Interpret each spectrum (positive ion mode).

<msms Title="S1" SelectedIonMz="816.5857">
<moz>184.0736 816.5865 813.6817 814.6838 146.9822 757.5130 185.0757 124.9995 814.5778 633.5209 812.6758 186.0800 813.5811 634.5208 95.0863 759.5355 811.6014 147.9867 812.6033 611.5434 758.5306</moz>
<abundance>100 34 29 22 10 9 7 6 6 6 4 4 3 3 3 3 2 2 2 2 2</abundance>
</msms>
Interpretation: Best ion formula, uncertain: C46H84NNaO7P+. Class: Glycerophospholipids. A better scan would help confirm this. Confidence 0.73. Retention time: 11.0 min.

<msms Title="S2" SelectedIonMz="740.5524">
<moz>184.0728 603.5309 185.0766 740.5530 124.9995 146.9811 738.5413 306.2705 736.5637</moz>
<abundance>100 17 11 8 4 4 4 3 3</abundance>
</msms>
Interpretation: Formula candidates: C40H80NNaO7P+ 0.24. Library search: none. Retention time: 11.5 min.

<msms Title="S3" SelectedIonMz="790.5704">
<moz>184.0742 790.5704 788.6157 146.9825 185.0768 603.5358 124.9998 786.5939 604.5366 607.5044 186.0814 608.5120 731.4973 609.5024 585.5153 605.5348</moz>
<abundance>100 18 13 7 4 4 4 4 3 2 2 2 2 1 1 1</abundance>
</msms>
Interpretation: Best ion formula, uncertain: C44H82NNaO7P+. Confidence 0.74. Retention time: 11.1 min.

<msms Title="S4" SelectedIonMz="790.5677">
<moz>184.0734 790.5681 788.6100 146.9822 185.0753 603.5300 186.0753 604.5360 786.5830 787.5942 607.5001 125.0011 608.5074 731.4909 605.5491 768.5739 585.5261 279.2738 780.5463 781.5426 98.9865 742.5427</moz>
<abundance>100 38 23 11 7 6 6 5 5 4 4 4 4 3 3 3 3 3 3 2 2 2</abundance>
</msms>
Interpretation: Best ion formula, uncertain: C44H82NNaO7P+. Confidence 0.74. Retention time: 10.9 min.

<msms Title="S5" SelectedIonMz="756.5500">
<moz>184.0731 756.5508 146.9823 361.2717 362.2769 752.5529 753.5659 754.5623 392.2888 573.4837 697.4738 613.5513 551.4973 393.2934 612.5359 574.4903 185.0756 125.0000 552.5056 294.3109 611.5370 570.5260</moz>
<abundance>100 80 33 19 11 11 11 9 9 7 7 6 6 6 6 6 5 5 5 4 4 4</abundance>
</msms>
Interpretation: A weak lead: PC 34:3, C42H78NO8P, [M+H]+. A better scan would help confirm this. Confidence 0.61. Retention time: 11.6 min.

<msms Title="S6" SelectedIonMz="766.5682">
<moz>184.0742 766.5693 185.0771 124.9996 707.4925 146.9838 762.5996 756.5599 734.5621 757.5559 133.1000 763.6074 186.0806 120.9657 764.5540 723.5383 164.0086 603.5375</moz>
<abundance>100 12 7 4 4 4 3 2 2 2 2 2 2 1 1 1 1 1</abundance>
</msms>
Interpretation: C40H81NO10P+; most likely C40H80NO10P as [M+H]+. No structure assigned. Confidence 0.88. Retention time: 11.7 min.

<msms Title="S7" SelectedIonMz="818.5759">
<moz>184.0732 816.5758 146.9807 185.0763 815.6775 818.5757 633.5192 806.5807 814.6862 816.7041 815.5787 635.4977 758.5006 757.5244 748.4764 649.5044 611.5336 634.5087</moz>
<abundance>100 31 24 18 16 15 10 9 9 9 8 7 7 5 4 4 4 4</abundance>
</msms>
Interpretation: Best ion formula, uncertain: C45H82NNaO8P+. Another ion of the same compound would help confirm this. Confidence 0.75. Retention time: 10.9 min.

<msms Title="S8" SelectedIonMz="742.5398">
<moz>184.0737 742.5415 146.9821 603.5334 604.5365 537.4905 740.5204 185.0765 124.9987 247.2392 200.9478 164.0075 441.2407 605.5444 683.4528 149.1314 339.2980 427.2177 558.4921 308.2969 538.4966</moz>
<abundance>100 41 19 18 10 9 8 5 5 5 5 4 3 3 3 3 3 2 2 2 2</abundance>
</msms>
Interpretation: Peaks explained: 537.4905 C34H65O4+, 247.2392 C18H31+. Best ion formula, uncertain: C41H77NO8P+. Retention time: 11.0 min.

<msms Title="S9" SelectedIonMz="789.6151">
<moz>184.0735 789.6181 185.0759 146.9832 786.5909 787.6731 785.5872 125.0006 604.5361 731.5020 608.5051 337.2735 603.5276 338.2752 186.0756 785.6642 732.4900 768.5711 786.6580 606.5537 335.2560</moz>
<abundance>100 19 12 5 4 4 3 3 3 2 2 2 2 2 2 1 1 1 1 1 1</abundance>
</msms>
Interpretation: Likely the lipid PC 36:1 (C44H86NO8P, [M+H]+). What was isolated is the M+1 isotope of that ion. Confidence 0.77. Retention time: 11.6 min.

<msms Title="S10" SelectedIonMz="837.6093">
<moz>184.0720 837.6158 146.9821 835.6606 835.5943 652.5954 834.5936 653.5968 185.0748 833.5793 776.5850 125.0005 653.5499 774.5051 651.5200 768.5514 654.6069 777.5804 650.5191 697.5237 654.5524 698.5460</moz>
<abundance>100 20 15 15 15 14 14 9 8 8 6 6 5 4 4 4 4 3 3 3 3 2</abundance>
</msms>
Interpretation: Best ion formula, uncertain: C47H86N2O8P+. Another ion of the same compound would help confirm this. Confidence 0.66. Retention time: 11.3 min.

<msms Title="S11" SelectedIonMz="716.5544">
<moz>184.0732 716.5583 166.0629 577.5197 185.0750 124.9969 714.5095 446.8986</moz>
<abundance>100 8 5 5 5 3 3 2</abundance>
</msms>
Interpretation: Fragments: 577.5197 C37H69O4+, 166.0629 C5H13NO3P+. C40H79NO7P+; most likely C40H78NO7P as [M+H]+. No structure assigned. Class: Glycerophospholipids. Confidence 0.85. Retention time: 11.6 min.

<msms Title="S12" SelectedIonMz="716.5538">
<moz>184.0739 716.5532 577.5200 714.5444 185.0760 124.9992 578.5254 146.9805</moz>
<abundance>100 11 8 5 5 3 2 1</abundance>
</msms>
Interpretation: C40H79NO7P+; most likely C40H78NO7P as [M+H]+. No structure assigned. Class: Glycerophospholipids. Confidence 0.85. Retention time: 11.3 min.

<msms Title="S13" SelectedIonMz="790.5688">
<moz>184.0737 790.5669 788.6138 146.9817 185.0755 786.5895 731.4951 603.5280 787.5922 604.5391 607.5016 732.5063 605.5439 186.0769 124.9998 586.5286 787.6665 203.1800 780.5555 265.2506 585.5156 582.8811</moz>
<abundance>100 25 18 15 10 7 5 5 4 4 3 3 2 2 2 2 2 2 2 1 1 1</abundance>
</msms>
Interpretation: Best ion formula, uncertain: C44H82NNaO7P+. Class: Glycerophospholipids. Confidence 0.74. Retention time: 10.9 min.

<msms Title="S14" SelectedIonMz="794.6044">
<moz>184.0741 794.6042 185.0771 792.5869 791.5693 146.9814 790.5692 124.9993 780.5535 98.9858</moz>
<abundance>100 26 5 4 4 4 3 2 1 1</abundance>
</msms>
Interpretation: Best ion formula, uncertain: C46H85NO7P+. Confidence 0.63. Retention time: 11.0 min.

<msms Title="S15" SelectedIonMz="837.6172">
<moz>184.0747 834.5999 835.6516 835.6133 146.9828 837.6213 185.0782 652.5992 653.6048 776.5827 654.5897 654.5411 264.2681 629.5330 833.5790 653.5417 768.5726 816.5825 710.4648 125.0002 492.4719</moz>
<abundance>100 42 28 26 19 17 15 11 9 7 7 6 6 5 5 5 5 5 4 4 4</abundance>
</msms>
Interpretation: Best ion formula, uncertain: C47H86N2O8P+. A better scan would help confirm this. Confidence 0.60. Retention time: 11.2 min.

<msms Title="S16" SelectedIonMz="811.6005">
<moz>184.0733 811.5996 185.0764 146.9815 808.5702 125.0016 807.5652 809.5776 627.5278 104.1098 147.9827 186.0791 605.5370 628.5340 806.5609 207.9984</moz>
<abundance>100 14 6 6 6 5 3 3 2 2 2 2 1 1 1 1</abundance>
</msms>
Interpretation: A weak lead: PC 38:4, C46H84NO8P, [M+H]+. What was isolated is the M+1 isotope of that ion. Confidence 0.65. Retention time: 10.9 min.

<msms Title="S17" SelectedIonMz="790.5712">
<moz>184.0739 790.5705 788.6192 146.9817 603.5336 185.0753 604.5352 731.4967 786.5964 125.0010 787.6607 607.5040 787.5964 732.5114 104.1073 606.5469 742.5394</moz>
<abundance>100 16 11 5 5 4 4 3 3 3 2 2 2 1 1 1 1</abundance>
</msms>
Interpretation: Best ion formula, uncertain: C44H82NNaO7P+. Confidence 0.74. Retention time: 11.1 min.

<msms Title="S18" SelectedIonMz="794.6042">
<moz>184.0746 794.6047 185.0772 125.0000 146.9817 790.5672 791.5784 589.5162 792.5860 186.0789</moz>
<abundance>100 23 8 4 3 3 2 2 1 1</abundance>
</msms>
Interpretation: Best ion formula, uncertain: C46H85NO7P+. Confidence 0.63. Retention time: 11.5 min.

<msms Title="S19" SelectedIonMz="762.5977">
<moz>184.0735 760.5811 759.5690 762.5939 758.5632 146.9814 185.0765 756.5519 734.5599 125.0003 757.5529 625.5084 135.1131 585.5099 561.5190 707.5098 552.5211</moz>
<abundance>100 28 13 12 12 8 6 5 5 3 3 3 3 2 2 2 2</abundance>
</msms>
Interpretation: Likely the lipid PC 34:0 (C42H84NO8P, [M+H]+). Confidence 0.88. Retention time: 11.6 min.

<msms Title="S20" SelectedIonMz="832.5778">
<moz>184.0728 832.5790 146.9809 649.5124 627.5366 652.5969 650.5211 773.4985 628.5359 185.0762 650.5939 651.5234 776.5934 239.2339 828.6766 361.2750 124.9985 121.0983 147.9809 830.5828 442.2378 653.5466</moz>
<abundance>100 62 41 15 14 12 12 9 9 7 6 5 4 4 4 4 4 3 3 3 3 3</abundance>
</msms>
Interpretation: Best ion formula, uncertain: C46H84NNaO8P+. Confidence 0.61. Retention time: 11.4 min.

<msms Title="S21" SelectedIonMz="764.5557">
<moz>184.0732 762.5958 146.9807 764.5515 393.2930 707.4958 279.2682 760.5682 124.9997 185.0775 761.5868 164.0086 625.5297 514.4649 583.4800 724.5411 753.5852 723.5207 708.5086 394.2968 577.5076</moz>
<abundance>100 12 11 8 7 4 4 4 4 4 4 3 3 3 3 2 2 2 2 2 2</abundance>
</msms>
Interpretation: Best ion formula, uncertain: C44H79NO7P+. A better scan would help confirm this. Confidence 0.51. Retention time: 11.6 min.

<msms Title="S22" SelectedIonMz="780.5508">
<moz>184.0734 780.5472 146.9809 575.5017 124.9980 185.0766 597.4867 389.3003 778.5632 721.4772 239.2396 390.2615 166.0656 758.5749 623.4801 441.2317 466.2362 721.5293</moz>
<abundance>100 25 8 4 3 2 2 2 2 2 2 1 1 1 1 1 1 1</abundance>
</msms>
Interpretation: Best ion formula, uncertain: C44H79NO8P+. A better scan would help confirm this. Confidence 0.73. Retention time: 10.9 min.

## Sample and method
Organism or sample type: Homo sapiens
Instrument: maXis
Material: lung tissue
Extract: ethyl acetate:methanol:water 2:2:1
Clinical group: cystic fibrosis
Study: Cystic Fibrosis Human lung tissue
Keywords: cystic fibrosis, human tissue, lung
